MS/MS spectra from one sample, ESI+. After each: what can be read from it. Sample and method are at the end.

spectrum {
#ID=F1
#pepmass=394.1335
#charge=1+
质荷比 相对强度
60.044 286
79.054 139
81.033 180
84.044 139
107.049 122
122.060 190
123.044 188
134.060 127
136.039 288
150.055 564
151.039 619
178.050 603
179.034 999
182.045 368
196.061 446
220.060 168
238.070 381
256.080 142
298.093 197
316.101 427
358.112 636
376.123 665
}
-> [M+H]+ of C15H23NO11; a weak lead is CC(=O)NC1C(O)CC(O)(C(=O)O)OC1C(OC(C)=O)C(O)COC(C)=O or something close to it. RT = 520 s.
Candidates for C15H23NO11 [M+H]+, with the chance of each: CC(=O)NC1C(O)CC(O)(C(=O)O)OC1C(OC(C)=O)C(O)COC(C)=O 0.20 | CC(=O)NC1C(O)CC(O)(C(=O)O)OC1C(O)C(COC(C)=O)OC(C)=O 0.14 | CC(=O)NC(C(O)CC(=O)C(=O)O)C(O)C(OC(C)=O)C(O)COC(C)=O 0.06 | CC(=O)NC(C(O)CC(=O)C(=O)O)C(O)C(O)C(COC(C)=O)OC(C)=O 0.04 | something else 0.56
Assigned peaks: m/z 376.123 C15H22NO10+ (H2O lost) | m/z 358.112 C15H20NO9+ (2 H2O lost) | m/z 316.101 C13H18NO8+ (C2H6O3 lost) | m/z 298.093 C13H16NO7+ (C2H8O4 lost) | m/z 196.061 C9H10NO4+ (C6H14O7 lost) | m/z 182.045 C8H8NO4+ | m/z 179.034 C9H7O4+ | m/z 178.050 C9H8NO3+ | m/z 151.039 C8H7O3+ | m/z 150.055 C8H8NO2+ | m/z 136.039 C7H6NO2+ | m/z 134.060 C8H8NO+ | m/z 123.044 C7H7O2+ | m/z 122.060 C7H8NO+ | m/z 107.049 C7H7O+ | m/z 84.044 C4H6NO+ | m/z 81.033 C5H5O+ | m/z 79.054 C6H7+ | m/z 60.044 C2H6NO+

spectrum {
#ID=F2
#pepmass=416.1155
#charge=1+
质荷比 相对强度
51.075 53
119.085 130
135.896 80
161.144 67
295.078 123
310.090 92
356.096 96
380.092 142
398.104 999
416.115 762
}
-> [M+Na]+ of C15H23NO11; a weak lead is CC(=O)NC1C(O)CC(O)(C(=O)O)OC1C(OC(C)=O)C(O)COC(C)=O or something close to it. This ion alone may not settle the call. RT = 517 s.
Assigned peaks: m/z 416.115 C15H23NNaO11+ precursor | m/z 398.104 C15H21NNaO10+ (H2O lost) | m/z 356.096 C15H18NO9+ (H5NaO2 lost) | m/z 310.090 C12H17NNaO7+ (C3H6O4 lost) | m/z 295.078 C12H16NaO7+ (C3H7NO4 lost) | m/z 119.085 C9H11+

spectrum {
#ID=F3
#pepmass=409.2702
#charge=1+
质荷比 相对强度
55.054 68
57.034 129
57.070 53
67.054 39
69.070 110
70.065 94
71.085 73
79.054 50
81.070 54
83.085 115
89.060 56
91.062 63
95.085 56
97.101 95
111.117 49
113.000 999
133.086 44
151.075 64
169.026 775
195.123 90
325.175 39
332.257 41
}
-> C20H42O6P+; most likely C20H41O6P as [M+H]+. No structure assigned. RT = 518 s.
Candidates for C20H41O6P [M+H]+, with the chance of each: CCCCCCCCCCCCCCCC1OCC(COP(=O)(O)OC)O1 (in silico) 0.19 | something else 0.81
Assigned peaks: m/z 169.026 C4H10O5P+ | m/z 151.075 C9H11O2+ | m/z 133.086 C6H13O3+ | m/z 113.000 CH6O4P+ | m/z 111.117 C8H15+ | m/z 97.101 C7H13+ | m/z 95.085 C7H11+ | m/z 89.060 C4H9O2+ | m/z 83.085 C6H11+ | m/z 81.070 C6H9+ | m/z 79.054 C6H7+ | m/z 71.085 C5H11+ | m/z 69.070 C5H9+ | m/z 57.070 C4H9+ | m/z 57.034 C3H5O+ | m/z 55.054 C4H7+

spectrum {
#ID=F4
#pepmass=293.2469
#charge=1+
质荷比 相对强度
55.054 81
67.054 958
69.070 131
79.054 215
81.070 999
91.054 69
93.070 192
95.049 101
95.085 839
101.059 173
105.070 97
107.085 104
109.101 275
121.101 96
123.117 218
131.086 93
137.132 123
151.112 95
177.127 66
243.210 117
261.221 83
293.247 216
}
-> Tentatively the lipid FA 18:3 methyl ester (C19H32O2, [M+H]+). RT = 516 s.
Assigned peaks: m/z 293.247 C19H33O2+ precursor | m/z 261.221 C18H29O+ (CH4O lost) | m/z 243.210 C18H27+ (CH6O2 lost) | m/z 177.127 C12H17O+ (C7H16O lost) | m/z 151.112 C10H15O+ (C9H18O lost) | m/z 137.132 C10H17+ (C9H16O2 lost) | m/z 131.086 C10H11+ (C9H22O2 lost) | m/z 123.117 C9H15+ (C10H18O2 lost) | m/z 121.101 C9H13+ (C10H20O2 lost) | m/z 109.101 C8H13+ (C11H20O2 lost) | m/z 107.085 C8H11+ (C11H22O2 lost) | m/z 105.070 C8H9+ (C11H24O2 lost) | m/z 101.059 C5H9O2+ (C14H24 lost) | m/z 95.085 C7H11+ (C12H22O2 lost) | m/z 95.049 C6H7O+ (C13H26O lost) | m/z 93.070 C7H9+ | m/z 91.054 C7H7+ | m/z 81.070 C6H9+ | m/z 79.054 C6H7+ | m/z 69.070 C5H9+ | m/z 67.054 C5H7+ | m/z 55.054 C4H7+

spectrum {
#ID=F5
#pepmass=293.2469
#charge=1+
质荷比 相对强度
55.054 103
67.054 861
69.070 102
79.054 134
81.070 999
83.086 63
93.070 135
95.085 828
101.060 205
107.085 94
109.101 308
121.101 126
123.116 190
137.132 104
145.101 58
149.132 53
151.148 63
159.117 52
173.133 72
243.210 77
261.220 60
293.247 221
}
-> Tentatively the lipid FA 18:3 methyl ester (C19H32O2, [M+H]+). RT = 520 s.
Assigned peaks: m/z 293.247 C19H33O2+ precursor | m/z 261.220 C18H29O+ (CH4O lost) | m/z 243.210 C18H27+ (CH6O2 lost) | m/z 159.117 C12H15+ (C7H18O2 lost) | m/z 151.148 C11H19+ (C8H14O2 lost) | m/z 149.132 C11H17+ (C8H16O2 lost) | m/z 145.101 C11H13+ (C8H20O2 lost) | m/z 137.132 C10H17+ (C9H16O2 lost) | m/z 123.116 C9H15+ (C10H18O2 lost) | m/z 121.101 C9H13+ (C10H20O2 lost) | m/z 109.101 C8H13+ (C11H20O2 lost) | m/z 107.085 C8H11+ (C11H22O2 lost) | m/z 101.060 C5H9O2+ (C14H24 lost) | m/z 95.085 C7H11+ (C12H22O2 lost) | m/z 93.070 C7H9+ | m/z 83.086 C6H11+ | m/z 81.070 C6H9+ | m/z 79.054 C6H7+ | m/z 69.070 C5H9+ | m/z 67.054 C5H7+ | m/z 55.054 C4H7+

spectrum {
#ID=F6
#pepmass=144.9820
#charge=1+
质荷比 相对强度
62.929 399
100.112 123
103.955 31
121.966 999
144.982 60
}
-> Likely inorganic or metal-containing ion. RT = 516 s

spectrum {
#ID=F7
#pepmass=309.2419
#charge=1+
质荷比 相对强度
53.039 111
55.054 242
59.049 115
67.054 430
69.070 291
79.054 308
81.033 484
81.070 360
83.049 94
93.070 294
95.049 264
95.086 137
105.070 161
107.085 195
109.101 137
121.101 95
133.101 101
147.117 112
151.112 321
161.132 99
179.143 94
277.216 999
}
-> Tentatively the lipid FA 18:3;O methyl ester (C19H32O3, [M+H]+). RT = 518 s.
Assigned peaks: m/z 277.216 C18H29O2+ (CH4O lost) | m/z 179.143 C12H19O+ (C7H14O2 lost) | m/z 161.132 C12H17+ (C7H16O3 lost) | m/z 151.112 C10H15O+ (C9H18O2 lost) | m/z 147.117 C11H15+ (C8H18O3 lost) | m/z 133.101 C10H13+ (C9H20O3 lost) | m/z 121.101 C9H13+ (C10H20O3 lost) | m/z 109.101 C8H13+ | m/z 107.085 C8H11+ | m/z 105.070 C8H9+ | m/z 95.086 C7H11+ | m/z 95.049 C6H7O+ | m/z 93.070 C7H9+ | m/z 83.049 C5H7O+ | m/z 81.070 C6H9+ | m/z 81.033 C5H5O+ | m/z 79.054 C6H7+ | m/z 69.070 C5H9+ | m/z 67.054 C5H7+ | m/z 59.049 C3H7O+ | m/z 55.054 C4H7+ | m/z 53.039 C4H5+

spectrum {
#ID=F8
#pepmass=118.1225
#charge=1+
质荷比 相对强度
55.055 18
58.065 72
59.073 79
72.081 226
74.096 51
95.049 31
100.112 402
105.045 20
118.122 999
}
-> [M+H]+ of C6H15NO, probably N,N-Diethylethanolamine, CCN(CC)CCO. Class: Organonitrogen compounds. RT = 519 s.
Candidates for C6H15NO [M+H]+, with the chance of each: N,N-Diethylethanolamine, CCN(CC)CCO 0.88 | something else 0.12
Assigned peaks: m/z 118.122 C6H16NO+ precursor | m/z 100.112 C6H14N+ (H2O lost) | m/z 74.096 C4H12N+ (C2H4O lost) | m/z 72.081 C4H10N+ (C2H6O lost) | m/z 58.065 C3H8N+ (C3H8O lost) | m/z 55.055 C4H7+ (C2H9NO lost)

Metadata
Organism or sample type: Mus musculus
Acquired on: Q Exactive
Study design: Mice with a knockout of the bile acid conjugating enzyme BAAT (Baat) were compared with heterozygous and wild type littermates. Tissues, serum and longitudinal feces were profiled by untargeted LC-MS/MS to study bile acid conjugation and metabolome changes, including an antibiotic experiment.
Genotype: wild type
Extract: 70% methanol
Material: feces
Data set: BAAT knockout mouse metabolome
Accession: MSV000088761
